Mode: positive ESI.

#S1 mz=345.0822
over 60%: 153.0185 [C7H5O4+] | 5 to 25%: 105.0335 [C7H5O+]; 127.0377; 154.0211; 163.0757 [C10H11O2+] | up to 5%: 125.0207; 139.0432; 140.0620; 170.0322; 171.0302
ID: [M+H]+ of C14H16O10; a weak lead is Theogallin, O=C(OC1CC(O)(C(=O)O)CC(O)C1O)c1cc(O)c(O)c(O)c1 or something close to it. Confidence 0.63. Elutes at 0.5 min.
Possible structures (probability): Theogallin, O=C(OC1CC(O)(C(=O)O)CC(O)C1O)c1cc(O)c(O)c(O)c1 as [M+H]+, p=47% | 4-O-Galloylquinic acid, O=C(OC1C(O)CC(O)(C(=O)O)CC1O)c1cc(O)c(O)c(O)c1 as [M+H]+, p=15% | O=C(OC1(C(=O)O)CC(O)C(O)C(O)C1)c1cc(O)c(O)c(O)c1 as [M+H]+, p=8% | O=C(OCC1OC(O)(CO)C(O)C(O)C1O)c1cc(O)c(O)c(O)c1 as [M+H-H2O]+, p=5% | other, p=25%

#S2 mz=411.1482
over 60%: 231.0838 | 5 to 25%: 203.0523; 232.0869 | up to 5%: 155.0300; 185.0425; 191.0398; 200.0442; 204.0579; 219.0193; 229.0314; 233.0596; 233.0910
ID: Losses from the precursor: C6H12O6 to 231.0838. Candidate ion formulas, none certain: C21H23N4O3S+, score 0.27. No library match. Elutes at 0.5 min.

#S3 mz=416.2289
over 60%: 216.1235 [C10H18NO4+] | 25 to 60%: 123.1182; 159.0640; 202.1082 [C9H16NO4+] | 5 to 25%: 102.0918 [C5H12NO+]; 115.0373; 124.1185; 139.0372; 145.0518; 177.0480; 205.0536; 217.1283; 228.1244 [C11H18NO4+]; 242.1356; 250.1066
ID: Ion C20H34NO8+, likely [M+H]+ of C20H33NO8; structure open. A better scan would help confirm this. Confidence 0.86. Elutes at 3.4 min.
Possible structures for C20H33NO8 [M+H]+ (probability): COC(=O)CCC(=O)OC1CC(C)(C)N(CCOC(=O)CCC(=O)O)C(C)(C)C1 (in silico), p=17% | other, p=83%

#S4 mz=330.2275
over 60%: 149.0595 [C9H9O2+] | 5 to 25%: 105.0334 [C7H5O+]; 116.1069; 123.1167 [C9H15+]; 149.0091; 150.0666 | up to 5%: 130.9996
ID: Best ion formula, uncertain: C17H32NO5+. The call may need more than this one scan. Confidence 0.71. Elutes at 3.4 min.

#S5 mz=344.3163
over 60%: 284.2946 [C18H38NO+ loss of C2H4O2] | 25 to 60%: 254.2841 [C17H36N+ loss of C3H6O3] | 5 to 25%: 95.0859 [C7H11+]; 109.1002 [C8H13+]; 240.2690 [C16H34N+]; 255.2869; 266.2852 [C18H36N+ loss of C2H6O3]; 285.2978 | up to 5%: 60.0467; 67.0549; 69.0707; 81.0704; 83.0866; 97.1014; 105.0325; 111.1167; 123.1171; 163.0752; 241.2749; 267.2880; 286.3000
ID: A weak lead: Cer 20:0;O2, C20H41NO3, [M+H]+. Confidence 0.62. Elutes at 7.3 min.

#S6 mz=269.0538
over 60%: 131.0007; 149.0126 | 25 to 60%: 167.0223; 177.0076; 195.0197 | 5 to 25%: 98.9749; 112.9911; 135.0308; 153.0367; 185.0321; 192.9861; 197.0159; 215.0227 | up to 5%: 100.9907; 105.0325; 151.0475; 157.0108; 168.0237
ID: Likely metal adduct ion. Confidence 0.70. Elutes at 0.2 min.

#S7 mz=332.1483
over 60%: 149.0594 [C9H9O2+] | 5 to 25%: 105.0341 [C7H5O+]; 150.0644 | up to 5%: 106.0371
ID: [M+NH4]+ of C18H18O5; probably Diethylene glycol dibenzoate, O=C(OCCOCCOC(=O)c1ccccc1)c1ccccc1 or a near isomer. Class: Benzene and substituted derivatives. Confidence 0.89. Elutes at 6.2 min.
Possible structures for C18H18O5 [M+NH4]+ (probability): Diethylene glycol dibenzoate, O=C(OCCOCCOC(=O)c1ccccc1)c1ccccc1, p=49% | other, p=51%

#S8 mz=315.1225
over 60%: 149.0596 [C9H9O2+] | 25 to 60%: 105.0332 [C7H5O+] | 5 to 25%: 131.0019; 149.0121; 150.0642; 164.9846 | up to 5%: 93.0215; 106.0392; 167.0252; 239.0402; 267.0331
ID: [M+H]+ of C18H18O5; best candidate, uncertain: Diethylene glycol dibenzoate, O=C(OCCOCCOC(=O)c1ccccc1)c1ccccc1. Confidence 0.68. Elutes at 3.0 min.
Possible structures for C18H18O5 [M+H]+ (probability): Diethylene glycol dibenzoate, O=C(OCCOCCOC(=O)c1ccccc1)c1ccccc1, p=68% | other, p=32%

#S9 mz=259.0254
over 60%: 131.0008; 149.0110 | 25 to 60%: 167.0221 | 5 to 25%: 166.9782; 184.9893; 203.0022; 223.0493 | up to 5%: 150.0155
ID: Likely metal adduct ion. Confidence 0.82. Elutes at 7.7 min.

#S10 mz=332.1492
over 60%: 149.0595 [C9H9O2+] | 25 to 60%: 105.0333 [C7H5O+] | 5 to 25%: 150.0617 | up to 5%: 106.0358; 174.9742; 203.0523
ID: [M+NH4]+ of C18H18O5; probably Diethylene glycol dibenzoate, O=C(OCCOCCOC(=O)c1ccccc1)c1ccccc1 or a near isomer. Confidence 0.89. Elutes at 0.9 min.
Possible structures for C18H18O5 [M+NH4]+ (probability): Diethylene glycol dibenzoate, O=C(OCCOCCOC(=O)c1ccccc1)c1ccccc1, p=49% | other, p=51%

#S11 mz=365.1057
over 60%: 203.0527 [C6H12NaO6+]; 365.1056 [C12H22NaO11+ (precursor)] | 5 to 25%: 85.0277 [C4H5O2+]; 97.0289 [C5H5O2+]; 127.0400 [C6H7O3+]; 137.0251; 149.0309; 174.9903; 177.0422; 179.0375; 182.0341; 185.0437 [C8H9O5+]; 186.0472; 191.0375; 193.0023; 200.0431; 201.0047; 204.0573; 205.0558; 214.0600 | up to 5%: 145.0498 [C6H9O4+]; 147.0345; 161.0226 [C9H5O3+]; 170.9942; 187.0201 [C5H8NaO6+]; 187.0599 [C8H11O5+]; 205.0264; 219.0220
ID: Best ion formula, uncertain: C12H22NaO11+. Confidence 0.85. Elutes at 0.4 min.

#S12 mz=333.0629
over 60%: 149.0600 [C9H9O2+]; 333.0620 [C12H14N4NaO4S+ (precursor)] | 25 to 60%: 105.0342 [C7H5O+]; 137.0607 [C8H9O2+]; 151.0756 [C9H11O2+]; 227.1074 | 5 to 25%: 149.0129; 150.0642; 157.0641; 161.0587; 163.0743; 174.0663; 175.0791; 189.0918; 195.0809; 210.0667; 221.0596; 221.1049; 224.0846 [C10H14N3OS+]; 225.0918; 238.0647 [C10H12N3O2S+ loss of C2H2NNaO2]; 249.0930; 253.0854; 253.1243; 255.1030; 267.1024; 285.1136; 287.1325
ID: [M+Na]+ of C12H14N4O4S, probably Sulfadimethoxine, COc1cc(NS(=O)(=O)c2ccc(N)cc2)nc(OC)n1. Another ion of the same compound would help confirm this. Confidence 0.74. Elutes at 4.4 min.

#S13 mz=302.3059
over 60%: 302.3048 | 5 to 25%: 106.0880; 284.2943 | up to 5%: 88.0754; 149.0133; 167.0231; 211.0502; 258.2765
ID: Composition C18H40NO2+; not identified further. A better scan would help confirm this. Elutes at 6.5 min.

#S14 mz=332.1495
over 60%: 149.0594 [C9H9O2+] | 5 to 25%: 105.0333 [C7H5O+]; 150.0637; 315.0537; 316.0559 | up to 5%: 149.0056; 197.0119; 270.0510
ID: [M+NH4]+ of C18H18O5; a weak lead is Diethylene glycol dibenzoate, O=C(OCCOCCOC(=O)c1ccccc1)c1ccccc1 or something close to it. Another ion of the same compound would help confirm this. Confidence 0.51. Elutes at 5.0 min.

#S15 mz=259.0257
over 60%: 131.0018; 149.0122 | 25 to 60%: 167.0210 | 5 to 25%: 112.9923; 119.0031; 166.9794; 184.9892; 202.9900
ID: Likely metal adduct ion. Confidence 0.82. Elutes at 4.4 min.

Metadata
Source given for the study: food metagenome
Mass spectrometer: maXis
Sample metadata: method: dilution 1x; material: Brew Dr. kombucha Happiness flavor
Project: GFOP - subsets - Qemistree
Tags: food, global foodomics
Repository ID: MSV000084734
